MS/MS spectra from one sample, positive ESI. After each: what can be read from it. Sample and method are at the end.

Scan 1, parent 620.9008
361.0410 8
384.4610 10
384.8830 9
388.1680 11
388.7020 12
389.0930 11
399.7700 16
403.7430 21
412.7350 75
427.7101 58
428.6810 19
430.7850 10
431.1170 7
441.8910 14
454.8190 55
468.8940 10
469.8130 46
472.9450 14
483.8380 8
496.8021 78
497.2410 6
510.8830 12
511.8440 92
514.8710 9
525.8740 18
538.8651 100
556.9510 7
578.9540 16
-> Reads as inorganic or metal-containing ion. It comes off at 2550 s.

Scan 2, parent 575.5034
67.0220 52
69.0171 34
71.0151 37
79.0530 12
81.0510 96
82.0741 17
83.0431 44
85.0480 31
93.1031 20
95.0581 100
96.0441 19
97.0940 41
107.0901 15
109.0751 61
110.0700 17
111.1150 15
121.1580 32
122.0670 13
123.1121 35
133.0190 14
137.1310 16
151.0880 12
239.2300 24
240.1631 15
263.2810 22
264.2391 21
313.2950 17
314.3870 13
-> The ion is C37H67O4+. This scan alone may not settle the call. Much of the strong signal is not assigned to this ion. It comes off at 2550 s.

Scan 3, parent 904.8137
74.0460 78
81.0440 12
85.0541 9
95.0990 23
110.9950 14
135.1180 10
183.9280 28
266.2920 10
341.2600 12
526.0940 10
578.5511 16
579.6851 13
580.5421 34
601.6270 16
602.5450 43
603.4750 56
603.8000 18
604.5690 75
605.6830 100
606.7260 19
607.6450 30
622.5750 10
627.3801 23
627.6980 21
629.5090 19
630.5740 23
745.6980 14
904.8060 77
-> Not annotated. It comes off at 2550 s.

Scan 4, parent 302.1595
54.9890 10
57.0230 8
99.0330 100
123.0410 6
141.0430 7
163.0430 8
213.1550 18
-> The ion is C14H24NO6+. This scan alone may not settle the call. Much of the strong signal is not assigned to this ion. It comes off at 2550 s.

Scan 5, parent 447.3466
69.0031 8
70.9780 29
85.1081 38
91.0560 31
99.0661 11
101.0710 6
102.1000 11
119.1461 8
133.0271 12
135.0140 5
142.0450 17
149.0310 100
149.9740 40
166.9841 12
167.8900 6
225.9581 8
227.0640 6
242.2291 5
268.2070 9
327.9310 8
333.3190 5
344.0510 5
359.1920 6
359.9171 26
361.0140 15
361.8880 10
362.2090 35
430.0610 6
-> Ion formula probably C28H47O4+. Much of the strong signal is not assigned to this ion. It comes off at 2550 s.

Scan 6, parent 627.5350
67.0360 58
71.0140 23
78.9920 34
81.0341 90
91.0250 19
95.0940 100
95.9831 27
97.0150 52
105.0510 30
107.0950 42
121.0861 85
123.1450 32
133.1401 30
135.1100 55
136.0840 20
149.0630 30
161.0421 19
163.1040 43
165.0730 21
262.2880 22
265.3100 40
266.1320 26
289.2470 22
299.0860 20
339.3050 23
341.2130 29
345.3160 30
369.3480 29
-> Ion formula probably C41H71O4+. Much of the strong signal is not assigned to this ion. It comes off at 2550 s.

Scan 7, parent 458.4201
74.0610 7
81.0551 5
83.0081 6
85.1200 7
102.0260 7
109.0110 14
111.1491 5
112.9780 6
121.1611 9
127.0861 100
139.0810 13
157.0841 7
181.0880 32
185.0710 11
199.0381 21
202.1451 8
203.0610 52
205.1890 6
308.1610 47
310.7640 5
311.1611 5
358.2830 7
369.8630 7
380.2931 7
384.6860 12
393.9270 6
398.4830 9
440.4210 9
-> No confident match or formula. It comes off at 2550 s.

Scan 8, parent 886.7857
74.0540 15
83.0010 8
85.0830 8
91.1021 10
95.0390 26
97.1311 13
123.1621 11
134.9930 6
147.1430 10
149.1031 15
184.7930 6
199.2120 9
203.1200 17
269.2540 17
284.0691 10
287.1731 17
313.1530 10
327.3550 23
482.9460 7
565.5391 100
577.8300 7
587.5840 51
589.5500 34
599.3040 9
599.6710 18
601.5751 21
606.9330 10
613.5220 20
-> The ion is C56H104NO6+. It comes off at 2551 s.

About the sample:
Species: Homo sapiens
Acquired on: Orbitrap Eclipse
Preparation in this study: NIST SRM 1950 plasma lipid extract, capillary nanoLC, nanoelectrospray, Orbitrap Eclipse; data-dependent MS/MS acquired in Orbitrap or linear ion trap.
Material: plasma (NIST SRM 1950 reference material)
Method: MS/MS in quadrupole linear ion trap
Project: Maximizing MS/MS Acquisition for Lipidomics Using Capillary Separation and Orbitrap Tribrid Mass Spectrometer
